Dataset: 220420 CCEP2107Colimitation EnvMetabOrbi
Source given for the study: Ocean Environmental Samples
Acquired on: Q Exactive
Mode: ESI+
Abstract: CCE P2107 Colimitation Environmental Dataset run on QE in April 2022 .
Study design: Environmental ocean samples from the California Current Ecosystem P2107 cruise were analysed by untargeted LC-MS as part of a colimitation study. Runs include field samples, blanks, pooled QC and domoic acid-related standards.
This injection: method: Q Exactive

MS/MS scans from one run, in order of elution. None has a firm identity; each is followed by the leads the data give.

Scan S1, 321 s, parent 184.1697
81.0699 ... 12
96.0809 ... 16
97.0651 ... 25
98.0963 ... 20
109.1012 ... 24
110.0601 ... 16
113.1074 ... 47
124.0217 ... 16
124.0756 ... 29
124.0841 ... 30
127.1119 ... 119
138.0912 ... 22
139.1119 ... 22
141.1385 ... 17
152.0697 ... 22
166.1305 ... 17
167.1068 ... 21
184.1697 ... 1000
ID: C11H22NO+; most likely C11H21NO as [M+H]+. No structure assigned.

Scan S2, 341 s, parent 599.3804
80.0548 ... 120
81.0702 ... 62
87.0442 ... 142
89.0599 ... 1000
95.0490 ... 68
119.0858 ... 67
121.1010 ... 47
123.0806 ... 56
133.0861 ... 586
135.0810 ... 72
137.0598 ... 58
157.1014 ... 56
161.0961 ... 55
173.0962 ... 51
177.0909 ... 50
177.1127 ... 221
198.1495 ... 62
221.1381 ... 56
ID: Low-mass fragments fit 157.1014 C12H13+, 137.0598 C8H9O2+, 135.0810 C9H11O+, 133.0861 C6H13O3+, 123.0806 C8H11O+, 119.0858 C9H11+, 95.0490 C6H7O+, 89.0599 C4H9O2+, 87.0442 C4H7O2+, 81.0702 C6H9+. Possible markers: 133.0861 (polyethylene glycol unit), 89.0599 (polyethylene glycol unit). Tentative formulas, best first: C32H55O10+ (91% of fragment height).

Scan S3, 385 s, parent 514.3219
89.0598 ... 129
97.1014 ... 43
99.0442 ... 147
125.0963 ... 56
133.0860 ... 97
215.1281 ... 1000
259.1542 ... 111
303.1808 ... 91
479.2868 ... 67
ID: C23H48NO11+; most likely C23H44O11 as [M+NH4]+. No structure assigned. Estimated probability 0.78.
Peak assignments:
89.0598 C4H9O2+
97.1014 C7H13+
99.0442 C5H7O2+
125.0963 C8H13O+
133.0860 C6H13O3+
215.1281 C11H19O4+
259.1542 C13H23O5+
479.2868 C23H43O10+ (loss of H2O + NH3)
